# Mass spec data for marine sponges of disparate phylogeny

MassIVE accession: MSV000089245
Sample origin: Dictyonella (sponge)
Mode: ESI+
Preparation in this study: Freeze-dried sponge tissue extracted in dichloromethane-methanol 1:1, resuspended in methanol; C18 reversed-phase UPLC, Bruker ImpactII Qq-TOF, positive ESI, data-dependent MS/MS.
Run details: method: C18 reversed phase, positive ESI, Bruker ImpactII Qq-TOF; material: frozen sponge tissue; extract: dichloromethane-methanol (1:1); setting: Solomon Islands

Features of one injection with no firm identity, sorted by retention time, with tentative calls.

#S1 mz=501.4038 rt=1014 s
67.0540:3 93.0699:4[C7H9+] 95.0854:72[C7H11+] 96.0876:5 107.0855:5[C8H11+] 124.1117:76[C8H14N+] 125.1154:5 142.1223:41[C8H16NO+] 178.1601:4 236.2004:100[C15H26NO+] 237.2039:17 254.2118:13[C15H28NO2+] 501.4043:11[precursor]
Identity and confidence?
Tentative composition C31H53N2O3+. (p = 0.76)

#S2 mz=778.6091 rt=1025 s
86.0959:3 150.0675:4 168.0781:100[C5H15NO3P+] 169.0817:5 184.0730:88[C5H15NO4P+] 185.0762:7 775.6408:5 776.6448:5 778.6130:13[precursor]
Annotation?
Probably PC O-38:4, C46H86NO7P, as [M+H-H2O]+. (p = 0.81)

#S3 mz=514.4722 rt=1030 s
81.0697:5[C6H9+] 93.0692:5[C7H9+] 95.0853:7[C7H11+] 107.0851:6[C8H11+] 109.1009:11[C8H13+] 121.1007:27 135.1164:6[C10H15+] 149.1320:16[C11H17+] 205.1945:13[C15H25+] 222.2207:14[C15H28N+] 265.2272:15[C16H29N2O+] 469.4148:100[C31H53N2O+ (loss of C2H7N)] 470.4180:36 471.4214:5
What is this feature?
Tentative composition C33H60N3O+. (p = 0.66)

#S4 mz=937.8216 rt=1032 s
81.0696:7[C6H9+] 95.0852:13[C7H11+] 109.1008:18[C8H13+] 111.1164:7[C8H15+] 121.1007:37 135.1163:9[C10H15+] 149.1319:27[C11H17+] 205.1944:56[C15H25+] 206.1978:9 222.2209:36[C15H28N+] 265.2268:37[C16H29N2O+] 469.4160:100[C31H53N2O+] 470.4179:81 471.4208:14
Which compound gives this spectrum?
Tentative composition C62H105N4O2+. (p = 0.68)

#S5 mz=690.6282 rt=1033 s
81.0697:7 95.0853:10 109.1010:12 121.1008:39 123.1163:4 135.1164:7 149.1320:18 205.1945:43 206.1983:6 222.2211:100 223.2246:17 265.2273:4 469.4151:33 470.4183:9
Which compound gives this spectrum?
Candidate ion formulas, none certain: C44H85NO2P+ (79% of fragment height). Fragments with one fitting formula: 149.1320 C11H17+, 135.1164 C10H15+, 109.1010 C8H13+, 95.0853 C7H11+, 81.0697 C6H9+.

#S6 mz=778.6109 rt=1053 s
150.0670:5 168.0780:88[C5H15NO3P+] 184.0728:100[C5H15NO4P+] 185.0768:7 775.6387:5 778.6107:11[precursor]
Which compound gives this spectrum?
Probably PC O-38:4, C46H86NO7P, as [M+H-H2O]+. (p = 0.81)

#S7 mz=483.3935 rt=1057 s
105.0696:9[C8H9+] 107.0852:7[C8H11+] 108.0807:19[C7H10N+] 109.1010:9[C8H13+] 119.0853:12[C9H11+] 121.1008:7 136.1117:44[C9H14N+] 142.1227:9[C8H16NO+] 147.1165:10[C11H15+] 218.1899:100[C15H24N+] 219.1935:17 236.2004:72[C15H26NO+] 237.2039:11 483.3940:47[precursor]
Identity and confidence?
Tentative composition C31H51N2O2+. Class: Prenol lipids. (p = 0.70)

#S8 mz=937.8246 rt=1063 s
81.0697:3 95.0854:5[C7H11+] 109.1009:7[C8H13+] 111.1166:3 121.1004:15 149.1319:11[C11H17+] 184.0728:4 205.1945:24[C15H25+] 206.1974:4 222.2215:15[C15H28N+] 265.2268:15[C16H29N2O+] 469.4146:100[C31H53N2O+] 470.4181:31 471.4206:7
Which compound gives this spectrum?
Tentative composition C62H105N4O2+. (p = 0.68)
